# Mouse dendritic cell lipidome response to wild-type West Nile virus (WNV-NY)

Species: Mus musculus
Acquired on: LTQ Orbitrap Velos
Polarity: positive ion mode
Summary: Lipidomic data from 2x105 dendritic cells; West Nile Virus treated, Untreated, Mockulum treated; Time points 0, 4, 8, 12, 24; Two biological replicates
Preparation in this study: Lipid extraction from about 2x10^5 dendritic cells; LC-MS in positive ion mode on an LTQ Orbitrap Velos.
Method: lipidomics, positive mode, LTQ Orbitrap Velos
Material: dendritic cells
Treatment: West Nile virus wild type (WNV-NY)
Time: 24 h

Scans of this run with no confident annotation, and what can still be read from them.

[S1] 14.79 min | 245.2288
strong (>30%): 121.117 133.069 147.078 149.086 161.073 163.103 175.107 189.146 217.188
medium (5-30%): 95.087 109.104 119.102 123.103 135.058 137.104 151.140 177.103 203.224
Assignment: Tentative composition C18H29+. A better scan would help confirm this. Much of the strong signal is not assigned to this ion.

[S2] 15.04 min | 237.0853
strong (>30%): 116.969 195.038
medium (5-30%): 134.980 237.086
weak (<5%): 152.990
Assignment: Likely calcium adduct ion: CaC8H21O3S+. Estimated probability 0.93.

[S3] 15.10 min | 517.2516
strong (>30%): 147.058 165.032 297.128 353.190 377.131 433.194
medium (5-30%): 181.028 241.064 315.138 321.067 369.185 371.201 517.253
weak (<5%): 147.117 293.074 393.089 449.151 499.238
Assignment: Formula candidates: C25H43O7P2+ 0.86. Assuming C25H43O7P2+: fragments: 433.194 C20H35O6P2+, 377.131 C16H27O6P2+, 353.190 C19H30O4P+, 321.067 C12H19O6P2+, 297.128 C15H22O4P+, 241.064 C11H14O4P+, 165.032 C5H10O4P+. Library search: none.

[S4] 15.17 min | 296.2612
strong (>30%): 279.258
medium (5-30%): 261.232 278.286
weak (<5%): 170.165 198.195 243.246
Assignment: Composition C18H34NO2+; not identified further. A better scan would help confirm this. Estimated probability 0.96.

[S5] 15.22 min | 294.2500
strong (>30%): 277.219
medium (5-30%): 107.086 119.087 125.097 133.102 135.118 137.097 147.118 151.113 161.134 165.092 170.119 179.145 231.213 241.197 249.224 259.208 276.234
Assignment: No formula scored well. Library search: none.

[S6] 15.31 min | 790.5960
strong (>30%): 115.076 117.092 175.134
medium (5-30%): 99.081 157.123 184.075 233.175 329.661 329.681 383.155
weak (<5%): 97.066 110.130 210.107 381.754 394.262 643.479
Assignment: [M+NH4]+ of C39H80O14; a weak lead is CC(O)COC(C)COC(C)COC(C)COC(C)COC(C)COC(C)COC(C)COC(C)COC(C)COC(C)COC(C)COC(C)CO or something close to it. Class: Organooxygen compounds. Estimated probability 0.52.
Ranked candidates for C39H80O14 [M+NH4]+: CC(O)COC(C)COC(C)COC(C)COC(C)COC(C)COC(C)COC(C)COC(C)COC(C)COC(C)COC(C)COC(C)CO, p=0.43 | other, p=0.57
Peak formulas, by exact mass: 97.066 C6H9O+ | 99.081 C6H11O+ | 115.076 C6H11O2+ | 117.092 C6H13O2+ | 157.123 C9H17O2+ | 175.134 C9H19O3+ | 184.075 C9H12O4+• | 394.262 C22H36NO5+

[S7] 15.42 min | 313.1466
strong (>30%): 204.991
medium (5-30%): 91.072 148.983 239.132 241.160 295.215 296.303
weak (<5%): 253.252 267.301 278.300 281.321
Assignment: Composition C19H21O4+; not identified further. A better scan would help confirm this. Much of the strong signal is not assigned to this ion.

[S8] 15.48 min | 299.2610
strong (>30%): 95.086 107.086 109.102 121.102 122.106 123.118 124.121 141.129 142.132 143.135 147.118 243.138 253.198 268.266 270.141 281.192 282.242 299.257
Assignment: Tentative composition C18H35O3+.
